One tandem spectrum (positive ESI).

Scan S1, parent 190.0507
Medium (5–25 %): 102.9471; 105.9358; 106.0305; 106.9720; 117.0925; 132.0465; 144.0455 [C9H6NO+ loss of CH2O2]; 145.0423; 146.9638; 149.9447; 162.0447. Strong (> 25 %): 167.9650; 172.0398 [C10H6NO2+ loss of H2O]; 190.0476.
Annotation?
Tentative composition C10H8NO3+. Eluted at 251 s.
Ranked candidates for C10H7NO3 [M+H]+: 4-oxo-1H-quinoline-3-carboxylic acid, O=C(O)c1cnc2ccccc2c1O (0.10) | other (0.90)

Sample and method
Organism or sample type: Mus musculus
Mass spectrometer: maXis 4G
Setting: specific-pathogen-free
Extract: methanol
Material: portal vein blood plasma
Dose: undiluted
Dataset: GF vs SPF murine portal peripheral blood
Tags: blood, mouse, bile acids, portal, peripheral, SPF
